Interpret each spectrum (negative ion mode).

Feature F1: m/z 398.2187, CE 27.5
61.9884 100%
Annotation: Ion formula probably C20H32NO7-. Estimated probability 0.84.

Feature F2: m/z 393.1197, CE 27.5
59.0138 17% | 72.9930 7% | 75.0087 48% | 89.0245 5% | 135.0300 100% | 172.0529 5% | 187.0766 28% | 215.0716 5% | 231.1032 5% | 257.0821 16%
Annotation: C19H21O9-; most likely C19H22O9 as [M-H]-. No structure assigned. Estimated probability 0.81.
Assigned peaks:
257.0821 C15H13O4-
231.1032 C14H15O3-
215.0716 C13H11O3-
187.0766 C12H11O2-
135.0300 C4H7O5-
89.0245 C3H5O3-
75.0087 C2H3O3-
72.9930 C2HO3-
59.0138 C2H3O2-

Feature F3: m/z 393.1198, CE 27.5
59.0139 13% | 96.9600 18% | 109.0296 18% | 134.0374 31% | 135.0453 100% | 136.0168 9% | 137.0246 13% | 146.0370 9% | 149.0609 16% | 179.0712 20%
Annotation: C19H21O9-; most likely C19H22O9 as [M-H]-. No structure assigned. Estimated probability 0.85.
Assigned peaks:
179.0712 C10H11O3-
149.0609 C9H9O2-
137.0246 C7H5O3-
135.0453 C8H7O2-
134.0374 C8H6O2-•
109.0296 C6H5O2-
59.0139 C2H3O2-

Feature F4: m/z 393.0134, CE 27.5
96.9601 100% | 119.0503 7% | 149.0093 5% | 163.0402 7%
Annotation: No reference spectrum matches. Candidate ion formulas, none certain: C13H13O12S- (92% of fragment height).

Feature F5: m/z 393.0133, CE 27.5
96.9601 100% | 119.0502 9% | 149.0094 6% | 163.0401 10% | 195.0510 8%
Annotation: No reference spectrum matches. Candidate ion formulas, none certain: C13H13O12S- (97% of fragment height).

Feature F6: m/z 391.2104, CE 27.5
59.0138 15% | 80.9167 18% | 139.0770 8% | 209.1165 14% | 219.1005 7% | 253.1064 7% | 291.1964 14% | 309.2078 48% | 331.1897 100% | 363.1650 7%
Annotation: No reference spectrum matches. No confident formula. Precursor loses C2H4O2 to 331.1897. Low-mass fragments fit 139.0770 C8H11O2-, 59.0138 C2H3O2-.

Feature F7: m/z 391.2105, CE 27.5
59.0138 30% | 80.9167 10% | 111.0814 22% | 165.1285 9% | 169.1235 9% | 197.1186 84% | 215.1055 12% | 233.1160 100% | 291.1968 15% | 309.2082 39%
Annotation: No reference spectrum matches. No confident formula. Low-mass fragments fit 169.1235 C10H17O2-, 165.1285 C11H17O-, 111.0814 C7H11O-, 59.0138 C2H3O2-.

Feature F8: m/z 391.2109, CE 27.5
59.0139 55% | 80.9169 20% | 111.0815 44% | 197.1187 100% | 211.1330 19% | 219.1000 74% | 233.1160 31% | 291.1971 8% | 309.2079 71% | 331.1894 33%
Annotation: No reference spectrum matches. No confident formula. Precursor loses C2H4O2 to 331.1894. Low-mass fragments fit 111.0815 C7H11O-, 59.0139 C2H3O2-.

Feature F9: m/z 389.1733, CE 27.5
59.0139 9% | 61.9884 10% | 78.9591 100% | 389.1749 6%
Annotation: Ion formula probably C18H30O7P-. Estimated probability 0.61.
Assigned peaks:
389.1749 C18H30O7P- (precursor)
78.9591 O3P-
59.0139 C2H3O2-

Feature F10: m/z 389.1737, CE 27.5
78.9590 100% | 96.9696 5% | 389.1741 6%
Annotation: Ion formula probably C18H30O7P-. Estimated probability 0.67.
Assigned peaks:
389.1741 C18H30O7P- (precursor)
96.9696 H2O4P-
78.9590 O3P-

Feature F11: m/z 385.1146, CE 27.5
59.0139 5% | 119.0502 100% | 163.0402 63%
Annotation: [M+CH3COO]- of C15H18O8; a weak lead is O=C(O)C=Cc1ccccc1OC1OC(CO)C(O)C(O)C1O or something close to it. Class: Organooxygen compounds. Estimated probability 0.65.
Chance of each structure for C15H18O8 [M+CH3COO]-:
0.65 O=C(O)C=Cc1ccccc1OC1OC(CO)C(O)C(O)C1O
0.19 O=C(O)C=Cc1ccc(OC2OC(CO)C(O)C(O)C2O)cc1
0.16 something else
Assigned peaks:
163.0402 C9H7O3-
119.0502 C8H7O-
59.0139 C2H3O2-

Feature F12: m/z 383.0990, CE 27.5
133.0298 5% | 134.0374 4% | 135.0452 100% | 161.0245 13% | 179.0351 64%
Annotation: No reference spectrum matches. Candidate ion formulas, none certain: C17H19O10- (100% of fragment height). Top candidate: [M-H]- of C17H20O10. Assuming C17H19O10-: peaks explained: 179.0351 C9H7O4-, 161.0245 C9H5O3-, 135.0452 C8H7O2-, 133.0298 C8H5O2-.

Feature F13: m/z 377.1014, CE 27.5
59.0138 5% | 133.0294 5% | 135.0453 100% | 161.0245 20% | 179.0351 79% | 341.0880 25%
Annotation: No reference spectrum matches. Candidate ion formulas, none certain: C15H22O9P- (94% of fragment height). Top candidate: [M-H]- of C15H23O9P. Assuming C15H22O9P-: fragment formulas: 179.0351 C9H7O4-, 161.0245 C9H5O3-, 135.0453 C8H7O2-, 133.0294 C8H5O2-, 59.0138 C2H3O2-.

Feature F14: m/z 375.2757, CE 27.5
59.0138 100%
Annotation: Ion formula probably C20H39O6-. Estimated probability 0.89.
Chance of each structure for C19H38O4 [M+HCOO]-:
0.30 2,4-dihydroxyheptadecyl acetate, CCCCCCCCCCCCCC(O)CC(O)COC(C)=O
0.70 something else
Assigned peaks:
59.0138 C2H3O2-

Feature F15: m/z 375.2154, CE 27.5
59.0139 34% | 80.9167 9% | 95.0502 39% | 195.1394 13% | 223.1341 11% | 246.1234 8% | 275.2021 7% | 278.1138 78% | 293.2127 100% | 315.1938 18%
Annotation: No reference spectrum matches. No confident formula. Precursor loses C2H4O2 to 315.1938. Low-mass fragments fit 95.0502 C6H7O-, 59.0139 C2H3O2-.

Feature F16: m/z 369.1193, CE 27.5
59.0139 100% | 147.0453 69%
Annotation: [M+CH3COO]- of C15H18O7; a weak lead is 1-O-trans-cinnamoyl-beta-D-glucopyranose, O=C(C=Cc1ccccc1)OC1OC(CO)C(O)C(O)C1O or something close to it. Estimated probability 0.60.
Chance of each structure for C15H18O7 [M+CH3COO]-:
0.60 1-O-trans-cinnamoyl-beta-D-glucopyranose, O=C(C=Cc1ccccc1)OC1OC(CO)C(O)C(O)C1O
0.12 2-O-Cinnamoyl-glucopyranose, O=C(C=Cc1ccccc1)OC1C(O)OC(CO)C(O)C1O
0.05 t-Cinnamoyl glucose, O=C(C=Cc1ccccc1)OCC1OC(O)C(O)C(O)C1O
0.23 something else
Assigned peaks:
147.0453 C9H7O2-
59.0139 C2H3O2-

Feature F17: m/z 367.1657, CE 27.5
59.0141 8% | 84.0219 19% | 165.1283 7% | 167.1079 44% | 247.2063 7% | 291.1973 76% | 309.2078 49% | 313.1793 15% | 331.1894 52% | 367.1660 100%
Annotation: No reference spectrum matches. No confident formula. Precursor loses HCl to 331.1894. Low-mass fragments fit 167.1079 C10H15O2-, 165.1283 C11H17O-, 59.0141 C2H3O2-.

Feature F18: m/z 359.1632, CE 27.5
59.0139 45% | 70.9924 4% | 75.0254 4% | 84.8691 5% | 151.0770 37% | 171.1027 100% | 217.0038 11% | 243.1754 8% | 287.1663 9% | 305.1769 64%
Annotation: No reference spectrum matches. Candidate ion formulas, none certain: C18H28ClO5- (79% of fragment height). Low-mass fragments fit 171.1027 C9H15O3-, 151.0770 C9H11O2-, 59.0139 C2H3O2-.

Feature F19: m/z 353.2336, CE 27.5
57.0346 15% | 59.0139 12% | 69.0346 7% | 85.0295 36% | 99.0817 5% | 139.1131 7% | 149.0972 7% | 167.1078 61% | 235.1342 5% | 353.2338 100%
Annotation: A weak lead: FA 20:3;O3, C20H34O5, [M-H]-. Estimated probability 0.61.
Assigned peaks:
353.2338 C20H33O5- (precursor)
235.1342 C14H19O3-
167.1078 C10H15O2-
149.0972 C10H13O-
139.1131 C9H15O-
99.0817 C6H11O-
85.0295 C4H5O2-
69.0346 C4H5O-
59.0139 C2H3O2-
57.0346 C3H5O-

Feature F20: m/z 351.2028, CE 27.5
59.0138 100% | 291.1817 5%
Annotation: Likely Octyl beta-D-glucopyranoside, CCCCCCCCOC1OC(CO)C(O)C(O)C1O or a close isomer (C14H28O6, [M+CH3COO]-). Estimated probability 0.71.
Chance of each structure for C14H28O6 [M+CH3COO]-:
0.30 Octyl beta-D-glucopyranoside, CCCCCCCCOC1OC(CO)C(O)C(O)C1O
0.03 CCCCCC(CC)OC1OC(CO)C(O)C(O)C1O
0.67 something else
Assigned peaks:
291.1817 C14H27O6- (C2H4O2 lost)
59.0138 C2H3O2-

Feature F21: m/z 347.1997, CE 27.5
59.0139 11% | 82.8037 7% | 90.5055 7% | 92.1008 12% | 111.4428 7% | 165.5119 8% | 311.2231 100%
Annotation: Ion formula probably C18H32ClO4-. Estimated probability 0.81.
Assigned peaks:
311.2231 C18H31O4- (HCl lost)
59.0139 C2H3O2-

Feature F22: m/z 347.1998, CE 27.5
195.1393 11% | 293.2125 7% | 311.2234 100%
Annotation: A weak lead: FA 18:2;O2, C18H32O4, [M+Cl]-. Estimated probability 0.53.
Assigned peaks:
311.2234 C18H31O4- (HCl lost)
293.2125 C18H29O3- (H3ClO lost)
195.1393 C12H19O2-

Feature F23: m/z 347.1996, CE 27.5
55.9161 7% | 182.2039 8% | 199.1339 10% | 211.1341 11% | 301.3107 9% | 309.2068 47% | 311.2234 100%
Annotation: Ion formula probably C18H32ClO4-. Estimated probability 0.74.
Assigned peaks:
311.2234 C18H31O4- (HCl lost)
211.1341 C12H19O3-
199.1339 C11H19O3-

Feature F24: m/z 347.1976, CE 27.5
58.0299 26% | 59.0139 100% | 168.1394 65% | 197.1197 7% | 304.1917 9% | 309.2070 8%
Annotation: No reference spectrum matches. Candidate ion formulas, none certain: C19H27N2O4- (82% of fragment height). Top candidate: [M-H]- of C19H28N2O4. Assuming C19H27N2O4-: assigned ions: 304.1917 C18H26NO3-, 168.1394 C10H18NO-, 59.0139 C2H3O2-, 58.0299 C2H4NO-.

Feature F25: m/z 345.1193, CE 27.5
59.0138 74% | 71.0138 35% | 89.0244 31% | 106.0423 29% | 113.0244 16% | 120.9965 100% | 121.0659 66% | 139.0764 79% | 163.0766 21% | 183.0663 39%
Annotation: C15H21O9-; most likely C15H22O9 as [M-H]-. No structure assigned. Estimated probability 0.95.
Assigned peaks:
183.0663 C9H11O4-
163.0766 C10H11O2-
139.0764 C8H11O2-
121.0659 C8H9O-
113.0244 C5H5O3-
106.0423 C7H6O-•
89.0244 C3H5O3-
71.0138 C3H3O2-
59.0138 C2H3O2-

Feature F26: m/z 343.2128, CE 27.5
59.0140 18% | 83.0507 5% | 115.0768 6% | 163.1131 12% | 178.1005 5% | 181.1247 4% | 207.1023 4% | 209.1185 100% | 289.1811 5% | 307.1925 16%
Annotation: [M-H]- of C18H32O6; a weak lead is delta14-10-PhytoF, CCC(O)C=CC1OC(C(O)CCCCCCCC(=O)O)CC1O or something close to it. Class: Fatty Acyls. Estimated probability 0.59.
Chance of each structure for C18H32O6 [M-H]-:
0.37 delta14-10-PhytoF, CCC(O)C=CC1OC(C(O)CCCCCCCC(=O)O)CC1O
0.63 something else
Assigned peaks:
307.1925 C18H27O4- (2 H2O lost)
289.1811 C18H25O3- (3 H2O lost)
209.1185 C12H17O3-
163.1131 C11H15O-
115.0768 C6H11O2-
83.0507 C5H7O-
59.0140 C2H3O2-

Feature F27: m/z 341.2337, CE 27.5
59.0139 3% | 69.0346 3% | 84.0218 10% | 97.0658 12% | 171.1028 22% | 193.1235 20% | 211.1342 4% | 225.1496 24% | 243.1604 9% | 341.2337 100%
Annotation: A weak lead: FA 18:2;O3 methyl ester, C19H34O5, [M-H]-. Estimated probability 0.57.
Assigned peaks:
341.2337 C19H33O5- (precursor)
243.1604 C13H23O4- (C6H10O lost)
225.1496 C13H21O3-
211.1342 C12H19O3-
193.1235 C12H17O2-
171.1028 C9H15O3-
97.0658 C6H9O-
69.0346 C4H5O-
59.0139 C2H3O2-

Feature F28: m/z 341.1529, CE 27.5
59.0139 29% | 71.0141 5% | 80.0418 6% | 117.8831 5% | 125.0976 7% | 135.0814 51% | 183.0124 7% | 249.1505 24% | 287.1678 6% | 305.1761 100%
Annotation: C18H26ClO4-; most likely C18H26O4 as [M+Cl]-. No structure assigned. Estimated probability 0.87.
Assigned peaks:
305.1761 C18H25O4- (HCl lost)
249.1505 C15H21O3- (C3H5ClO lost)
135.0814 C9H11O-
125.0976 C8H13O-
71.0141 C3H3O2-
59.0139 C2H3O2-

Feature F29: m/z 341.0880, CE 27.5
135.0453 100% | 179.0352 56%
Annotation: Likely Caffeic acid 3-glucoside, O=C(O)C=Cc1ccc(O)c(OC2OC(CO)C(O)C(O)C2O)c1 or a close isomer (C15H18O9, [M-H]-). Class: Organooxygen compounds. Estimated probability 0.87.
Chance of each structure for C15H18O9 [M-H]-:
0.10 Glucocaffeic acid, O=C(O)C=Cc1ccc(OC2OC(CO)C(O)C(O)C2O)c(O)c1
0.10 Caffeic acid hexoside, O=C(C=Cc1ccc(O)c(O)c1)OC1OC(CO)C(O)C(O)C1O
0.06 Caffeic acid 3-glucoside, O=C(O)C=Cc1ccc(O)c(OC2OC(CO)C(O)C(O)C2O)c1
0.74 something else
Assigned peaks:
179.0352 C9H7O4-
135.0453 C8H7O2-

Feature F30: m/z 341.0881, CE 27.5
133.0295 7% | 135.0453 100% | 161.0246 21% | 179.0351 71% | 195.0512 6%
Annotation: Likely Caffeic acid 3-glucoside, O=C(O)C=Cc1ccc(O)c(OC2OC(CO)C(O)C(O)C2O)c1 or a close isomer (C15H18O9, [M-H]-). Class: Organooxygen compounds. Estimated probability 0.85.
Chance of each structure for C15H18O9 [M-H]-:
0.10 Glucocaffeic acid, O=C(O)C=Cc1ccc(OC2OC(CO)C(O)C(O)C2O)c(O)c1
0.10 Caffeic acid hexoside, O=C(C=Cc1ccc(O)c(O)c1)OC1OC(CO)C(O)C(O)C1O
0.06 Caffeic acid 3-glucoside, O=C(O)C=Cc1ccc(O)c(OC2OC(CO)C(O)C(O)C2O)c1
0.74 something else
Assigned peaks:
195.0512 C6H11O7-
179.0351 C9H7O4-
161.0246 C9H5O3-
135.0453 C8H7O2-
133.0295 C8H5O2-

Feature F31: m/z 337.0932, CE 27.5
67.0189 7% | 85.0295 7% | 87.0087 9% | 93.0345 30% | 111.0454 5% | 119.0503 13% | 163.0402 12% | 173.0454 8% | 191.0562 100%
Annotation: [M-H]- of C16H18O8; best candidate, uncertain: O=C(C=Cc1ccc(O)cc1)OC1CC(O)(C(=O)O)CC(O)C1O. Class: Organooxygen compounds. Estimated probability 0.60.
Chance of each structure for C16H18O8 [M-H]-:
0.60 O=C(C=Cc1ccc(O)cc1)OC1CC(O)(C(=O)O)CC(O)C1O
0.08 O=C(C=Cc1ccc(O)cc1)OC1(C(=O)O)CC(O)C(O)C(O)C1
0.03 4-P-Coumaroylquinic acid, O=C(C=Cc1ccc(O)cc1)OC1C(O)CC(O)(C(=O)O)CC1O
0.29 something else
Assigned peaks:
191.0562 C7H11O6-
173.0454 C7H9O5-
163.0402 C9H7O3-
119.0503 C8H7O-
111.0454 C6H7O2-
93.0345 C6H5O-
87.0087 C3H3O3-
85.0295 C4H5O2-
67.0189 C4H3O-

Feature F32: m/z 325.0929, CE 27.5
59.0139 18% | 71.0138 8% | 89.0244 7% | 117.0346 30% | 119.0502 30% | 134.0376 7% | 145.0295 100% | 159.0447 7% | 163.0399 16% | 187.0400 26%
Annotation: [M-H]- of C15H18O8; a weak lead is O=C(C=Cc1ccc(O)cc1)OC1C(O)OC(CO)C(O)C1O or something close to it. Estimated probability 0.52.
Chance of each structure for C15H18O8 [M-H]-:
0.22 O=C(C=Cc1ccc(O)cc1)OC1C(O)OC(CO)C(O)C1O
0.03 O=C(C=Cc1ccc(O)cc1)OC1C(CO)OC(O)C(O)C1O
0.75 something else
Assigned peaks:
187.0400 C11H7O3-
163.0399 C9H7O3-
159.0447 C10H7O2-
145.0295 C9H5O2-
119.0502 C8H7O-
117.0346 C8H5O-
89.0244 C3H5O3-
71.0138 C3H3O2-
59.0139 C2H3O2-

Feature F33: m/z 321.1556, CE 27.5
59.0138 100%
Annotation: C14H25O8-; most likely C14H26O8 as [M-H]-. No structure assigned. Estimated probability 0.72.
Assigned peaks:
59.0138 C2H3O2-

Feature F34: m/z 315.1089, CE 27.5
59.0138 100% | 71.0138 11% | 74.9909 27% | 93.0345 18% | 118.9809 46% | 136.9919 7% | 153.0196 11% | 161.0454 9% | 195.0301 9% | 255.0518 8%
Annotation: [M+CH3COO]- of C12H16O6; a weak lead is phenylglucoside, OCC1OC(Oc2ccccc2)C(O)C(O)C1O or something close to it. Estimated probability 0.56.
Chance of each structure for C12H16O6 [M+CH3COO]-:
0.56 phenylglucoside, OCC1OC(Oc2ccccc2)C(O)C(O)C1O
0.03 2-[(1R)-1,2-dihydroxyethyl]-5-phenoxyoxolane-3,4-diol, OCC(O)C1OC(Oc2ccccc2)C(O)C1O
0.41 something else
Assigned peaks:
255.0518 C11H11O7- (C3H8O lost)
195.0301 C9H7O5-
161.0454 C6H9O5-
153.0196 C7H5O4-
93.0345 C6H5O-
71.0138 C3H3O2-
59.0138 C2H3O2-

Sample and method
Study organism: Alsophila spinulosa
Mass spectrometer: Q Exactive
Dataset: Reference metabolome of Alsophila spinulosa, several tissues, redundant spectra removed
